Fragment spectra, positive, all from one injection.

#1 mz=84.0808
84.0807 | 100 = C5H10N+ precursor
56.0498 | 45 = C3H6N+ (loss of C2H4)
57.0531 | 30
67.0543 | 3 = C5H7+ (loss of NH3)
55.0546 | 2 = C4H7+ (loss of CH3N)
69.0574 | 2
67.0291 | 1
82.0651 | 1
53.0026 | 1
Best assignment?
Ion C5H10N+, likely [M+H]+ of C5H9N; structure open. Estimated probability 0.75. RT = 4.8 min

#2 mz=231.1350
231.1366 | 100 = C11H15N6+ precursor
190.1086 | 32 = C9H12N5+ (loss of C2H3N)
149.0822 | 28 = C7H9N4+ (loss of C4H6N2)
148.0867 | 27 = C8H10N3+ (loss of C3H5N3)
110.0713 | 23 = C5H8N3+
151.0975 | 22 = C7H11N4+ (loss of C4H4N2)
56.0498 | 22 = C3H6N+
122.0714 | 21 = C6H8N3+
72.0808 | 21 = C4H10N+
189.1138 | 20 = C10H13N4+ (loss of CH2N2)
95.0603 | 17 = C5H7N2+
163.0978 | 15 = C8H11N4+ (loss of C3H4N2)
81.0447 | 15 = C4H5N2+
136.0869 | 15 = C7H10N3+ (loss of C4H5N3)
173.0822 | 14 = C9H9N4+ (loss of C2H6N2)
108.0554 | 13 = C5H6N3+
107.0602 | 13 = C6H7N2+
134.0716 | 13 = C7H8N3+ (loss of C4H7N3)
124.0872 | 13 = C6H10N3+
121.0755 | 13 = C7H9N2+
214.1086 | 12 = C11H12N5+ (loss of NH3)
86.0964 | 12 = C5H12N+
Identity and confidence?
Tentative composition C11H15N6+. This ion alone may not settle the call. Estimated probability 0.89. RT = 4.8 min

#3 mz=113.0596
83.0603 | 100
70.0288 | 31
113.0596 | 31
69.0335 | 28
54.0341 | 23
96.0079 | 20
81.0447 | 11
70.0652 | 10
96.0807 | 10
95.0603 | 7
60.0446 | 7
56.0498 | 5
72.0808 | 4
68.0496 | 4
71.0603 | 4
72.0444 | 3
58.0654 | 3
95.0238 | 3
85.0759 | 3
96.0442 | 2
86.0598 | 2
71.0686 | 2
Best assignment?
Fragments with one fitting formula: 83.0603 C4H7N2+, 81.0447 C4H5N2+, 70.0288 C3H4NO+, 69.0335 C4H5O+, 54.0341 C3H4N+. Formula: undetermined. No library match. RT = 4.8 min

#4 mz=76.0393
76.0393 | 100 = C2H6NO2+ precursor
59.0368 | 41
58.0290 | 19 = C2H4NO+ (loss of H2O)
58.0654 | 7
Best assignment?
Ion C2H6NO2+, likely [M+H]+ of C2H5NO2; structure open. Estimated probability 0.99. RT = 4.9 min.
Chance of each structure for C2H5NO2 [M+H]+: 0.22 aci-nitroethane, CC=[N+]([O-])O | 0.11 Acetohydroxamic acid, CC(=O)NO | 0.04 N-hydroxy-N-methylformamide, CN(O)C=O | 0.03 N-methoxymethanimine oxide, C=[N+]([O-])OC | 0.60 none of these

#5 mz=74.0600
74.0600 | 100 = C3H8NO+ precursor
56.0498 | 41 = C3H6N+ (loss of H2O)
57.0338 | 8 = C3H5O+ (loss of NH3)
57.0702 | 1
70.0652 | 1
58.0654 | 1
What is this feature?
[M+H]+ of C3H7NO; best candidate, uncertain: Aminoacetone, CC(=O)CN. Estimated probability 0.52. RT = 4.9 min.
Chance of each structure for C3H7NO [M+H]+: 0.52 Aminoacetone, CC(=O)CN | 0.48 none of these

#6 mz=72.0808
72.0808 | 100 = C4H10N+ precursor
55.0545 | 43 = C4H7+ (loss of NH3)
57.0576 | 15
55.0182 | 3
56.0498 | 3 = C3H6N+ (loss of CH4)
53.0390 | 2
70.0652 | 1
54.0341 | 1
What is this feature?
Ion C4H10N+, likely [M+H]+ of C4H9N; structure open. Estimated probability 0.91. RT = 4.9 min.
Chance of each structure: 0.24 Pyrrolidine, C1CCNC1 as [M+H]+ | 0.05 1-amino-2-methylpropan-2-ol, CC(C)(O)CN as [M+H-H2O]+ | 0.71 none of these

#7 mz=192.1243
192.1245 | 100 = C9H14N5+ precursor
146.0964 | 72
110.0713 | 55 = C5H8N3+ (loss of C4H6N2)
151.0978 | 53 = C7H11N4+ (loss of C2H3N)
120.0807 | 34
123.9643 | 34
112.0869 | 32 = C5H10N3+ (loss of C4H4N2)
109.0760 | 31 = C6H9N2+ (loss of C3H5N3)
150.1025 | 30 = C8H12N3+ (loss of CH2N2)
111.0791 | 30
175.0978 | 27 = C9H11N4+ (loss of NH3)
149.0821 | 26 = C7H9N4+ (loss of C2H5N)
146.0602 | 24
105.0699 | 21
124.0870 | 21 = C6H10N3+ (loss of C3H4N2)
134.0712 | 21 = C7H8N3+ (loss of C2H6N2)
68.0496 | 20 = C4H6N+
146.9803 | 19
81.0447 | 17 = C4H5N2+
56.0498 | 15 = C3H6N+
95.0605 | 15 = C5H7N2+ (loss of C4H7N3)
83.0604 | 13 = C4H7N2+
Which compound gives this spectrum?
Tentative composition C9H14N5+. Estimated probability 0.78. RT = 4.9 min

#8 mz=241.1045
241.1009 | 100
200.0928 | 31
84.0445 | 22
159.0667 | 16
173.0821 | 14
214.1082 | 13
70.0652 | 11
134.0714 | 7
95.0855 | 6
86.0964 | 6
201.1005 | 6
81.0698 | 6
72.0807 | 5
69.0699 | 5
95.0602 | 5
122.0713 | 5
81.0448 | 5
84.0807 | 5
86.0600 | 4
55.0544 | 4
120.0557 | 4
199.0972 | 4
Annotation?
Fragments with one fitting formula: 173.0821 C9H9N4+, 159.0667 C8H7N4+, 134.0714 C7H8N3+, 122.0713 C6H8N3+, 120.0557 C6H6N3+, 95.0855 C7H11+, 95.0602 C5H7N2+, 86.0964 C5H12N+, 86.0600 C4H8NO+, 84.0807 C5H10N+, 84.0445 C4H6NO+, 81.0698 C6H9+, 81.0448 C4H5N2+, 72.0807 C4H10N+, 70.0652 C4H8N+, 69.0699 C5H9+, 55.0544 C4H7+. Possible markers: 86.0964 (leucine or isoleucine immonium), 84.0445 (glutamate or glutamine fragment), 70.0652 (proline immonium). Formula: undetermined. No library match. RT = 4.9 min

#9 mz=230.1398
230.1403 | 100 = C12H16N5+ precursor
148.0868 | 29 = C8H10N3+ (loss of C4H6N2)
189.1139 | 11 = C10H13N4+ (loss of C2H3N)
130.9665 | 11
107.0604 | 7 = C6H7N2+
89.9399 | 6
110.0712 | 6 = C5H8N3+
188.0929 | 6 = C9H10N5+ (loss of C3H6)
86.0963 | 6 = C5H12N+
190.1217 | 4 = C10H14N4+•
81.0447 | 4 = C4H5N2+
56.0498 | 4 = C3H6N+
124.0868 | 4 = C6H10N3+
82.0651 | 4 = C5H8N+
203.1292 | 4 = C11H15N4+ (loss of HCN)
95.0606 | 3 = C5H7N2+
213.1136 | 3 = C12H13N4+ (loss of NH3)
149.0820 | 3 = C7H9N4+ (loss of C5H7N)
119.0605 | 3 = C7H7N2+
161.0818 | 3 = C8H9N4+ (loss of C4H7N)
72.0809 | 3 = C4H10N+
187.0980 | 3 = C10H11N4+ (loss of C2H5N)
What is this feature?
Tentative composition C12H16N5+. Estimated probability 0.75. RT = 5.0 min

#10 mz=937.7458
849.6564 | 100 = C52H90NaO7+ (loss of C5H12O)
937.7449 | 76 = C57H102NaO8+ precursor
81.0699 | 43 = C6H9+
67.0543 | 40 = C5H7+
95.0855 | 35 = C7H11+
919.7352 | 34 = C57H100NaO7+ (loss of H2O)
79.0542 | 26 = C6H7+
69.0700 | 23 = C5H9+
797.6256 | 21 = C48H86NaO7+
93.0698 | 19 = C7H9+
83.0855 | 18 = C6H11+
335.2194 | 17 = C18H32NaO4+
109.1013 | 15 = C8H13+
655.4875 | 15
487.3731 | 14
97.1012 | 12 = C7H13+
91.0543 | 12 = C7H7+
684.5303 | 11
767.6166 | 11
121.1014 | 10 = C9H13+
107.0856 | 10 = C8H11+
247.1310 | 9 = C13H20NaO3+
What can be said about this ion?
Tentative composition C57H102NaO8+. Estimated probability 0.68. RT = 5.0 min

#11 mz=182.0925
182.0930 | 100 = C8H12N3O2+ precursor
139.9877 | 78
136.0758 | 77
136.0871 | 71 = C7H10N3+ (loss of CH2O2)
70.0652 | 67 = C4H8N+
95.0602 | 60 = C5H7N2+ (loss of C3H5NO2)
97.0761 | 59 = C5H9N2+ (loss of C3H3NO2)
56.0498 | 56 = C3H6N+
116.9721 | 49
112.0877 | 44 = C5H10N3+ (loss of C3H2O2)
83.0603 | 44 = C4H7N2+ (loss of C4H5NO2)
165.1117 | 40
110.0712 | 40 = C5H8N3+ (loss of C3H4O2)
114.1027 | 39
68.0496 | 39 = C4H6N+
83.0854 | 39 = C6H11+ (loss of C2HN3O2)
123.0916 | 38 = C7H11N2+ (loss of CHNO2)
111.0917 | 37 = C6H11N2+ (loss of C2HNO2)
154.0973 | 36 = C7H12N3O+ (loss of CO)
55.0545 | 36 = C4H7+
140.0819 | 35 = C6H10N3O+ (loss of C2H2O)
123.0443 | 33 = C7H7O2+ (loss of CH5N3)
Best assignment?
Tentative composition C8H12N3O2+. Estimated probability 0.72. RT = 5.0 min.
Chance of each structure for C8H11N3O2 [M+H]+: 0.13 CC(=O)C(=O)NCCc1cnc[nH]1 (in silico) | 0.03 2-(ethenylamino)-3-(1H-imidazol-5-yl)propanoic acid, C=CNC(Cc1cnc[nH]1)C(=O)O | 0.84 none of these

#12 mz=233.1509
233.1513 | 100 = C11H17N6+ precursor
110.0713 | 44 = C5H8N3+
151.0977 | 37 = C7H11N4+ (loss of C4H6N2)
112.0870 | 30 = C5H10N3+
109.0760 | 28 = C6H9N2+
175.0983 | 28 = C9H11N4+ (loss of C2H6N2)
136.0870 | 26 = C7H10N3+ (loss of C4H7N3)
216.1241 | 26 = C11H14N5+ (loss of NH3)
149.0825 | 25 = C7H9N4+ (loss of C4H8N2)
190.1085 | 23 = C9H12N5+ (loss of C2H5N)
192.1246 | 23 = C9H14N5+ (loss of C2H3N)
124.0868 | 23 = C6H10N3+
122.0714 | 22 = C6H8N3+
56.0498 | 20 = C3H6N+
150.1027 | 19 = C8H12N3+ (loss of C3H5N3)
68.0495 | 18 = C4H6N+
95.0604 | 18 = C5H7N2+
97.0759 | 18 = C5H9N2+
134.0712 | 16 = C7H8N3+ (loss of C4H9N3)
191.1295 | 16 = C10H15N4+ (loss of CH2N2)
70.0652 | 15 = C4H8N+
81.0446 | 14 = C4H5N2+
Which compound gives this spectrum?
Ion formula C11H17N6+; adduct and structure open. A better scan would help confirm this. Estimated probability 0.91. RT = 5.0 min

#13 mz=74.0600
74.0601 | 100 = C3H8NO+ precursor
56.0498 | 41 = C3H6N+ (loss of H2O)
57.0338 | 7 = C3H5O+ (loss of NH3)
57.0701 | 1
57.0451 | 1
58.0654 | 1
70.0651 | 1
What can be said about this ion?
Ion C3H8NO+, likely [M+H]+ of C3H7NO; structure open. Estimated probability 0.95. RT = 5.1 min.
Chance of each structure for C3H7NO [M+H]+: 0.42 Aminoacetone, CC(=O)CN | 0.06 Acetone oxime, CC(C)=NO | 0.03 N-Methylacetamide, CNC(C)=O | 0.03 3-Aminopropanal, NCCC=O | 0.46 none of these

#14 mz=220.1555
220.1547 | 100 = C11H18N5+ precursor
179.0932 | 63
137.0821 | 60 = C6H9N4+ (loss of C5H9N)
178.1086 | 43 = C8H12N5+ (loss of C3H6)
95.0605 | 41 = C5H7N2+
136.0869 | 37 = C7H10N3+ (loss of C4H8N2)
109.0762 | 36 = C6H9N2+
203.1300 | 35 = C11H15N4+ (loss of NH3)
161.0819 | 33 = C8H9N4+ (loss of C3H9N)
124.0866 | 31 = C6H10N3+ (loss of C5H8N2)
70.0654 | 30 = C4H8N+
162.1021 | 29 = C9H12N3+ (loss of C2H6N2)
177.1129 | 29
110.0714 | 29 = C5H8N3+
56.0496 | 28 = C3H6N+
83.0603 | 28 = C4H7N2+
112.0869 | 28 = C5H10N3+
81.0447 | 27 = C4H5N2+
111.0917 | 26 = C6H11N2+
97.0759 | 26 = C5H9N2+
98.0713 | 26 = C4H8N3+
68.0496 | 24 = C4H6N+
What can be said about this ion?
Tentative composition C11H18N5+. Estimated probability 0.52. RT = 5.1 min

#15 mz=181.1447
181.1456 | 100 = C9H17N4+ precursor
116.9719 | 90
99.0553 | 82
139.9879 | 76
138.1026 | 74 = C7H12N3+ (loss of C2H5N)
70.0652 | 69 = C4H8N+
123.0916 | 68 = C7H11N2+ (loss of C2H6N2)
97.0761 | 65 = C5H9N2+ (loss of C4H8N2)
164.1180 | 59 = C9H14N3+ (loss of NH3)
139.0977 | 58 = C6H11N4+ (loss of C3H6)
122.0714 | 53 = C6H8N3+ (loss of C3H9N)
56.0498 | 53 = C3H6N+
98.0714 | 40 = C4H8N3+ (loss of C5H9N)
68.0496 | 39 = C4H6N+
98.9613 | 37
110.0713 | 36 = C5H8N3+ (loss of C4H9N)
111.0917 | 35 = C6H11N2+ (loss of C3H6N2)
82.0652 | 32 = C5H8N+ (loss of C4H9N3)
95.0603 | 31 = C5H7N2+ (loss of C4H10N2)
83.0603 | 27 = C4H7N2+ (loss of C5H10N2)
84.0808 | 26 = C5H10N+ (loss of C4H7N3)
112.0871 | 25 = C5H10N3+ (loss of C4H7N)
What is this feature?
Ion formula C9H17N4+; adduct and structure open. Estimated probability 0.95. RT = 5.1 min

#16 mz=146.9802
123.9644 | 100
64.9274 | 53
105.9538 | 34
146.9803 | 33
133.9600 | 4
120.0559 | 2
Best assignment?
Reads as magnesium adduct ion (MgC2H4N2O2Cl+). Estimated probability 0.69. RT = 5.1 min

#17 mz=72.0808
72.0808 | 100 = C4H10N+ precursor
55.0546 | 43 = C4H7+ (loss of NH3)
57.0576 | 15
55.0182 | 4
56.0498 | 3 = C3H6N+ (loss of CH4)
53.0389 | 2
70.0652 | 1
54.0341 | 1
Identity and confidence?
Ion C4H10N+, likely [M+H]+ of C4H9N; structure open. Estimated probability 0.91. RT = 5.1 min.
Chance of each structure: 0.24 Pyrrolidine, C1CCNC1 as [M+H]+ | 0.05 1-amino-2-methylpropan-2-ol, CC(C)(O)CN as [M+H-H2O]+ | 0.71 none of these

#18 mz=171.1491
72.0444 | 100 = C3H6NO+ (loss of C6H13N)
171.1490 | 100 = C9H19N2O+ precursor
84.0444 | 91 = C4H6NO+ (loss of C5H13N)
89.0709 | 87 = C3H9N2O+ (loss of C6H10)
130.0499 | 66
83.0855 | 27 = C6H11+ (loss of C3H8N2O)
55.0546 | 21 = C4H7+
72.0808 | 15 = C4H10N+ (loss of C5H9NO)
86.0964 | 14 = C5H12N+ (loss of C4H7NO)
113.1073 | 14 = C6H13N2+ (loss of C3H6O)
154.1338 | 9
70.0652 | 8 = C4H8N+
56.0498 | 6 = C3H6N+
98.0963 | 5 = C6H12N+ (loss of C3H7NO)
111.0916 | 5 = C6H11N2+ (loss of C3H8O)
126.0916 | 5 = C7H12NO+ (loss of C2H7N)
59.0606 | 4 = C2H7N2+
84.0808 | 4 = C5H10N+ (loss of C4H9NO)
126.0551 | 4
85.0758 | 4
69.0701 | 4
110.0714 | 4
What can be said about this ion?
Tentative composition C9H19N2O+. Estimated probability 0.57. RT = 5.1 min

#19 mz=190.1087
190.1091 | 100 = C9H12N5+ precursor
149.0820 | 84 = C7H9N4+ (loss of C2H3N)
121.9661 | 58
148.9959 | 53
144.9822 | 40
150.0899 | 37 = C7H10N4+•
122.0713 | 37 = C6H8N3+ (loss of C3H4N2)
110.0713 | 34 = C5H8N3+ (loss of C4H4N2)
148.0867 | 33 = C8H10N3+ (loss of CH2N2)
163.0976 | 32 = C8H11N4+ (loss of HCN)
167.0067 | 27
173.0822 | 27 = C9H9N4+ (loss of NH3)
123.9643 | 24
108.0557 | 24 = C5H6N3+ (loss of C4H6N2)
125.9800 | 24
105.0699 | 23
67.0292 | 23 = C3H3N2+
107.0603 | 21 = C6H7N2+ (loss of C3H5N3)
103.9555 | 21
80.0495 | 21 = C5H6N+
81.0448 | 21 = C4H5N2+
62.9293 | 14
What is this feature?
Ion formula C9H12N5+; adduct and structure open. A better scan would help confirm this. Estimated probability 0.97. RT = 5.1 min

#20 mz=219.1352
219.1366 | 100 = C10H15N6+ precursor
136.0871 | 54 = C7H10N3+ (loss of C3H5N3)
110.0714 | 47 = C5H8N3+
113.0597 | 44
137.0822 | 43 = C6H9N4+ (loss of C4H6N2)
178.1085 | 43 = C8H12N5+ (loss of C2H3N)
177.1136 | 34
95.0603 | 29 = C5H7N2+
109.0763 | 28 = C6H9N2+
112.0871 | 26 = C5H10N3+
202.1089 | 25 = C10H12N5+ (loss of NH3)
134.0714 | 21 = C7H8N3+ (loss of C3H7N3)
151.0977 | 20 = C7H11N4+ (loss of C3H4N2)
68.0496 | 20 = C4H6N+
161.0821 | 20 = C8H9N4+ (loss of C2H6N2)
135.0662 | 19 = C6H7N4+ (loss of C4H8N2)
120.0805 | 19
69.0448 | 18 = C3H5N2+
70.0652 | 18 = C4H8N+
72.0809 | 17 = C4H10N+
195.9964 | 16
83.0604 | 16 = C4H7N2+
Annotation?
Tentative composition C10H15N6+. Estimated probability 0.57. RT = 5.1 min

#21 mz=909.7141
821.6246 | 100 = C50H86NaO7+ (loss of C5H12O)
909.7132 | 99 = C55H98NaO8+ precursor
67.0543 | 60 = C5H7+
81.0699 | 52 = C6H9+
95.0855 | 49 = C7H11+
891.7015 | 44 = C55H96NaO7+ (loss of H2O)
769.5943 | 30 = C46H82NaO7+
656.4988 | 25
79.0541 | 24 = C6H7+
93.0699 | 24 = C7H9+
109.1013 | 24 = C8H13+
69.0701 | 22 = C5H9+
335.2189 | 22 = C18H32NaO4+
739.5868 | 18
91.0543 | 17 = C7H7+
83.0855 | 16 = C6H11+
71.0855 | 16 = C5H11+
740.5911 | 16 = C45H81NaO6+•
629.4741 | 14 = C37H66NaO6+
247.1294 | 13
461.3589 | 13 = C27H50NaO4+
107.0856 | 13 = C8H11+
What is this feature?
Tentative composition C55H98NaO8+. RT = 5.1 min

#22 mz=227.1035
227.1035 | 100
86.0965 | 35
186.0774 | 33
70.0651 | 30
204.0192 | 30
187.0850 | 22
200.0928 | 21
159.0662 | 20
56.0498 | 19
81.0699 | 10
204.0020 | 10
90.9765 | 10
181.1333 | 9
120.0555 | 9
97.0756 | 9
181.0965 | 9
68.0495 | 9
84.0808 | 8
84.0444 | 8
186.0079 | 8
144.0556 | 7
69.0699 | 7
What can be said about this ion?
Tentative composition C10H15N2O4+. A better scan would help confirm this. RT = 5.2 min

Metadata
Acquired on: Q Exactive
Method: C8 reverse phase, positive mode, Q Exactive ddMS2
Run type: blank
Data set: Mice GIMap Small-Intestine Positive
MassIVE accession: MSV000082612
